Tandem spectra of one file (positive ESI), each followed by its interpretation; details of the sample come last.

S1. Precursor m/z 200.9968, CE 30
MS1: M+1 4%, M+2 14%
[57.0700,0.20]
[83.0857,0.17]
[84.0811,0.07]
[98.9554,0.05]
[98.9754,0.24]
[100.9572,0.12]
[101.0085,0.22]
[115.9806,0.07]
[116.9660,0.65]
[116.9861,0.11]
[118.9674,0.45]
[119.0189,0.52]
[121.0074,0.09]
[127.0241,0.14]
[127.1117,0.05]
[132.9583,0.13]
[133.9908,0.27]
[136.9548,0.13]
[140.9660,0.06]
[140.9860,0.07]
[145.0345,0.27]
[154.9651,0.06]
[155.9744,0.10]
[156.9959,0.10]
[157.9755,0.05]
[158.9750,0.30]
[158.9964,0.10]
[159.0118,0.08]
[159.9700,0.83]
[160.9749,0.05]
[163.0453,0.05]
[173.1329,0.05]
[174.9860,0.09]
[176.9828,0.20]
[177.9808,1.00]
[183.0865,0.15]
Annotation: No formula scored well. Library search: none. tR 0.1 min.

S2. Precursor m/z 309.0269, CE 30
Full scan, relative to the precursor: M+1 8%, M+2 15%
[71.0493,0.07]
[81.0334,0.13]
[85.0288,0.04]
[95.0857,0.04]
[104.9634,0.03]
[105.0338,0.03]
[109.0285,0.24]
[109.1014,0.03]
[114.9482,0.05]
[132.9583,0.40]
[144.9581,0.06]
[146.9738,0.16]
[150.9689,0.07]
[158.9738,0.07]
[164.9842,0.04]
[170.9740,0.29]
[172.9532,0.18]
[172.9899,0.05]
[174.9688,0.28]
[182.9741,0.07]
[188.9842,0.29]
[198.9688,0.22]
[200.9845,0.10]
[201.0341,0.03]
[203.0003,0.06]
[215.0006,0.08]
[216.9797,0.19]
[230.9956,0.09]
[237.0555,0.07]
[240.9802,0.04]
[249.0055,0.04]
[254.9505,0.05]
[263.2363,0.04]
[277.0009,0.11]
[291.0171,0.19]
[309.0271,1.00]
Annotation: Precursor loses H2O to 291.0171, CH4O to 277.0009, C6H10O5 to 146.9738. Low-mass fragments fit 109.0285 C6H5O2+, 95.0857 C7H11+, 85.0288 C4H5O2+, 81.0334 C5H5O+, 71.0493 C4H7O+. No formula scored well. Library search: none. tR 0.2 min.

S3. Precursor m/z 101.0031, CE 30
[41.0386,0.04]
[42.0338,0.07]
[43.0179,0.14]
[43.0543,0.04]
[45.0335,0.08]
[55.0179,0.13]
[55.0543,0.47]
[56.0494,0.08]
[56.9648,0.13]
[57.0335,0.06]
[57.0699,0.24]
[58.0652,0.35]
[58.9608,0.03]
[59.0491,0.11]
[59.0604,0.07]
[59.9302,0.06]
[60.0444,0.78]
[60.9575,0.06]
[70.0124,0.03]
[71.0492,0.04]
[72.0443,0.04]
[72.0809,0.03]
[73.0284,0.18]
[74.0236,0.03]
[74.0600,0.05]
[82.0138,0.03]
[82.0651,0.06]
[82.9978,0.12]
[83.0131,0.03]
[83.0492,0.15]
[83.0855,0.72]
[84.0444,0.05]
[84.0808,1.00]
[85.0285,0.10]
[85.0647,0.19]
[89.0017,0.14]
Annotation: No formula scored well. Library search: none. The spectrum may be mixed. tR 0.2 min.

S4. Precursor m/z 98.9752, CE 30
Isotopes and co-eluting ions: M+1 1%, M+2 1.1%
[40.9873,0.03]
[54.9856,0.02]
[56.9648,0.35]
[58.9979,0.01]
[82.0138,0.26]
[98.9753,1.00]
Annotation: Reads as inorganic or metal-containing ion. Confidence 0.80. tR 0.3 min.

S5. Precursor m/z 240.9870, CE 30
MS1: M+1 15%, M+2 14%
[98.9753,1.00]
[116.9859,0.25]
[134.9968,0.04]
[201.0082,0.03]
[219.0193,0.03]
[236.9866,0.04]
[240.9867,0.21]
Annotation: Reads as inorganic or metal-containing ion. Confidence 0.80. tR 0.3 min.

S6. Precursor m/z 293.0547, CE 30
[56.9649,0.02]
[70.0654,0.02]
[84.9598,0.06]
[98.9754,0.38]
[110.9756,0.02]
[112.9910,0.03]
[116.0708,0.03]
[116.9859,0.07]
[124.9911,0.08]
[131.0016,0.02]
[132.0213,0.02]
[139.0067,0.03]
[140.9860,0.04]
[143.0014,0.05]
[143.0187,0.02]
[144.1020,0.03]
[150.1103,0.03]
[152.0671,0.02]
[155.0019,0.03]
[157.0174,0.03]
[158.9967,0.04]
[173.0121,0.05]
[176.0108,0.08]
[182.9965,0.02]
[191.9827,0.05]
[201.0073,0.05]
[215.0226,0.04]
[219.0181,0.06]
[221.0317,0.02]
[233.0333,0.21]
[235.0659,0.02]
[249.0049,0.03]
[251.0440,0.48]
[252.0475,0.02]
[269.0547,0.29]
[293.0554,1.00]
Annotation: Likely calcium adduct ion: CaC9H17O8+. Confidence 0.84. tR 0.4 min.

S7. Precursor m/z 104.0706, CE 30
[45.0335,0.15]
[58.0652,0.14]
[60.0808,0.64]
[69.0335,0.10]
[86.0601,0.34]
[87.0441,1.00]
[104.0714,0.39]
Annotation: [M+H]+ of C4H9NO2; best candidate, uncertain: gamma-Aminobutyric acid, NCCCC(=O)O. Confidence 0.58. The spectrum may be mixed. tR 0.4 min.
Peak formulas, by exact mass: 104.0714 = precursor | 87.0441 = C4H7O2+ loss of NH3 | 86.0601 = C4H8NO+ loss of H2O | 69.0335 = C4H5O+ loss of H2O + NH3 | 60.0808 = C3H10N+ loss of CO2 | 58.0652 = C3H8N+ loss of CH2O2 | 45.0335 = C2H5O+ loss of C2H5NO
Candidates for C4H9NO2 [M+H]+, with the chance of each: gamma-Aminobutyric acid, NCCCC(=O)O (58%) | 3-Aminobutanoic acid, CC(N)CC(=O)O (4%) | not listed (38%)

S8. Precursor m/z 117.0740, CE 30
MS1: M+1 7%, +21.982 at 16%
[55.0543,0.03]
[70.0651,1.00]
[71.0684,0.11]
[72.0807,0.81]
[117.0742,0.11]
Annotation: Likely Proline, O=C(O)C1CCCN1 (C5H9NO2, [M+H]+). Class: Carboxylic acids and derivatives. The selected precursor is its M+1 isotope peak. Confidence 0.72. tR 0.4 min.

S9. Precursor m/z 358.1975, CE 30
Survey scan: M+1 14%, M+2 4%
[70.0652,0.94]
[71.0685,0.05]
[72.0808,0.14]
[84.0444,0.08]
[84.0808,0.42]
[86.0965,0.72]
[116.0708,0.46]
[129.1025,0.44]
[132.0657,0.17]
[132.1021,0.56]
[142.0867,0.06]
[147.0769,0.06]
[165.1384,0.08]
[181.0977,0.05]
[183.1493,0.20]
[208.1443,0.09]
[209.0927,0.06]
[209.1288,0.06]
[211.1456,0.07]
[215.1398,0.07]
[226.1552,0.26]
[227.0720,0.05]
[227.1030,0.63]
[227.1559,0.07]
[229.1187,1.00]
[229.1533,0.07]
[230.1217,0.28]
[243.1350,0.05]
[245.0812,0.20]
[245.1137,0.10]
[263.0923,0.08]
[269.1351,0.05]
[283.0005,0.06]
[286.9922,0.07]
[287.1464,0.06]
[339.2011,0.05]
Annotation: Best ion formula, uncertain: C16H28N3O6+. Confidence 0.80. tR 0.5 min.
Peak formulas, by exact mass: 245.1137 = C10H17N2O5+ loss of C6H11NO | 243.1350 = C11H19N2O4+ loss of C5H9NO2 | 229.1187 = C10H17N2O4+ loss of C6H11NO2 | 227.1030 = C10H15N2O4+ loss of C6H13NO2 | 226.1552 = C11H20N3O2+ loss of C5H8O4 | 215.1398 = C10H19N2O3+ loss of C6H9NO3 | 209.1288 = C11H17N2O2+ loss of C5H11NO4 | 209.0927 = C10H13N2O3+ loss of C6H15NO3 | 208.1443 = C11H18N3O+ loss of C5H10O5 | 183.1493 = C10H19N2O+ loss of C6H9NO5 | 181.0977 = C9H13N2O2+ loss of C7H15NO4 | 165.1384 = C10H17N2+ loss of C6H11NO6 | 147.0769 = C5H11N2O3+ | 142.0867 = C7H12NO2+ | 132.1021 = C6H14NO2+ | 132.0657 = C5H10NO3+ | 129.1025 = C6H13N2O+ | 116.0708 = C5H10NO2+ | 86.0965 = C5H12N+ | 84.0808 = C5H10N+ | 84.0444 = C4H6NO+ | 72.0808 = C4H10N+ | 70.0652 = C4H8N+
Candidates for C16H27N3O6 [M+H]+, with the chance of each: Pro-Glu-Ile, CCC(C)C(NC(=O)C(CCC(=O)O)NC(=O)C1CCCN1)C(=O)O (19%) | Ile-Pro-Glu, CCC(C)C(N)C(=O)N1CCCC1C(=O)NC(CCC(=O)O)C(=O)O (12%) | Leu-Pro-Glu, CC(C)CC(N)C(=O)N1CCCC1C(=O)NC(CCC(=O)O)C(=O)O (6%) | Leu-Glu-Pro, CC(C)CC(N)C(=O)NC(CCC(=O)O)C(=O)N1CCCC1C(=O)O (4%) | not listed (59%)

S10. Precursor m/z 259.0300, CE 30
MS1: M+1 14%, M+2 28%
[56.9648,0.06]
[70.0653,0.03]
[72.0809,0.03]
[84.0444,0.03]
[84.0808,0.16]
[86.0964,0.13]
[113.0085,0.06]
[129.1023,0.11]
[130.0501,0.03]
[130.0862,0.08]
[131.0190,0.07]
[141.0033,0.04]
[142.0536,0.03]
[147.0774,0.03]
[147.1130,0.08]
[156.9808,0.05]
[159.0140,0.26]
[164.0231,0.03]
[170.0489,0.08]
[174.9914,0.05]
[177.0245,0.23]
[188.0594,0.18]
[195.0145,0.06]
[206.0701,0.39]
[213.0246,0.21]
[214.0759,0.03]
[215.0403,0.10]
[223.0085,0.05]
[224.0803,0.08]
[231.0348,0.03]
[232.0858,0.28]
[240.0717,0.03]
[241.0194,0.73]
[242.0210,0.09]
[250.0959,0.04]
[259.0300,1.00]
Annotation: Precursor loses H2O to 241.0194, CO2 to 215.0403, CH2O2 to 213.0246. No formula scored well. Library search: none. tR 0.5 min.

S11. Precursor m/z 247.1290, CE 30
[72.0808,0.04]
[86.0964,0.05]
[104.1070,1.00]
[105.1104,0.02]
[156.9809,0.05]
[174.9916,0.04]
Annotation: Likely formula C10H18N2O5 ([M+H]+, ion C10H19N2O5+). Class: Carboxylic acids and derivatives. Confidence 0.73. The spectrum may be mixed. tR 0.5 min.
Peak formulas, by exact mass: 104.1070 = C5H14NO+ loss of C5H5NO4 | 86.0964 = C5H12N+ loss of C5H7NO5

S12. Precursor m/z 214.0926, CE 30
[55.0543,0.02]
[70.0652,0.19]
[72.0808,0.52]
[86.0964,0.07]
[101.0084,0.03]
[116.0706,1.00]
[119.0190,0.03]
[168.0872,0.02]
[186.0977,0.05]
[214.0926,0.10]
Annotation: Formula candidates: C6H16NO7+ (score 0.81, explains 78%). If C6H16NO7+: fragments: 116.0706 C5H10NO2+, 72.0808 C4H10N+, 70.0652 C4H8N+. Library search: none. tR 0.5 min.

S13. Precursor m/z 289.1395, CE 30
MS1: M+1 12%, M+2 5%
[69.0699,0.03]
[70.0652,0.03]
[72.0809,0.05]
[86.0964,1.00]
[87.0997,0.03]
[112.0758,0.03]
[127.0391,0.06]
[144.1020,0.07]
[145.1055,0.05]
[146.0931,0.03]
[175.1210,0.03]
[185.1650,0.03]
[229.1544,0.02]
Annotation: Formula candidates: C12H21N2O6+ (score 0.84, explains 81%). The first would be C12H20N2O6 as [M+H]+. If C12H21N2O6+: peaks explained: 144.1020 C7H14NO2+, 127.0391 C6H7O3+, 86.0964 C5H12N+, 72.0809 C4H10N+. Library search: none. tR 0.6 min.

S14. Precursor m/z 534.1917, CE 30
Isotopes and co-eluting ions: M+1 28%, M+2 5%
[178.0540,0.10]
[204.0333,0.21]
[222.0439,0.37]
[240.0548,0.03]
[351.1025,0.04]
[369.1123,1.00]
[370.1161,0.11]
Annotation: Formula candidates: C28H33NNaO6S+ (score 0.09, explains 100%). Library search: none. tR 0.6 min.

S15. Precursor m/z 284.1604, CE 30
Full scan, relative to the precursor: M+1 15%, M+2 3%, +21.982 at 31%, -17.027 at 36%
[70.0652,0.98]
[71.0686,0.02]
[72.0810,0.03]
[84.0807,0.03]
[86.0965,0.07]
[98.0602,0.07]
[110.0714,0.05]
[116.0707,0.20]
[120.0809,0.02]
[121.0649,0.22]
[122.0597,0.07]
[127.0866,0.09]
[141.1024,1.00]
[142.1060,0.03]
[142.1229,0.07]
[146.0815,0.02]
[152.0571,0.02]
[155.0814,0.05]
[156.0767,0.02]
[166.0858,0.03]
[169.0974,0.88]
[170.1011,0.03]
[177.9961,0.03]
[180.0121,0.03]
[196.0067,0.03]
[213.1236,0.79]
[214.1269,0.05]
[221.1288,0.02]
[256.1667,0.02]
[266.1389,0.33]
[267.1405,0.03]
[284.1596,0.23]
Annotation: Likely Ala-Pro-Pro, CC(N)C(=O)N1CCCC1C(=O)N1CCCC1C(=O)O or a close isomer (C13H21N3O4, [M+H]+). Confidence 0.75. tR 0.6 min.
Peak formulas, by exact mass: 284.1596 = precursor | 213.1236 = C10H17N2O3+ loss of C3H5NO | 169.0974 = C8H13N2O2+ loss of C5H9NO2 | 155.0814 = C7H11N2O2+ loss of C6H11NO2 | 142.1229 = C8H16NO+ loss of C5H6N2O3 | 141.1024 = C7H13N2O+ loss of C6H9NO3 | 127.0866 = C6H11N2O+ loss of C7H11NO3 | 122.0597 = C7H8NO+ loss of C6H14N2O3 | 121.0649 = C8H9O+ loss of C5H13N3O3 | 116.0707 = C5H10NO2+ loss of C8H12N2O2 | 110.0714 = C5H8N3+ loss of C8H14O4 | 98.0602 = C5H8NO+ loss of C8H14N2O3 | 86.0965 = C5H12N+ loss of C8H10N2O4 | 70.0652 = C4H8N+
Candidates for C13H21N3O4 [M+H]+, with the chance of each: Ala-Pro-Pro, CC(N)C(=O)N1CCCC1C(=O)N1CCCC1C(=O)O (75%) | not listed (25%)

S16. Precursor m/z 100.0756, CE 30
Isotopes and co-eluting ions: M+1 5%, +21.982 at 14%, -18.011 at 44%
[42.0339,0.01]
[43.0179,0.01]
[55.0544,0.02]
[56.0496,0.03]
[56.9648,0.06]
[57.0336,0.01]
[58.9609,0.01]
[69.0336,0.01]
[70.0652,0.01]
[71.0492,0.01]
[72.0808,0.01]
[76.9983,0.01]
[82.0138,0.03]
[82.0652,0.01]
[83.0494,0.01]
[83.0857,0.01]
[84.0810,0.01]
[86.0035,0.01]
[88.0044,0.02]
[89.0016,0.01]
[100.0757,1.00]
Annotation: The ion is C5H10NO+. tR 0.7 min.

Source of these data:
Source: Medicago sativa (alfalfa silage)
MS platform: Thermo Orbitrap Exploris 120
Method: positive mode
Material: alfalfa silage
Treatment: no inoculation (water spray control)
Sample metadata: chromatography: Reversed phase; Phenomenex Kinetex HILIC (50 x 2.1 mm, 2.6 μm); factor: No inoculation
Project: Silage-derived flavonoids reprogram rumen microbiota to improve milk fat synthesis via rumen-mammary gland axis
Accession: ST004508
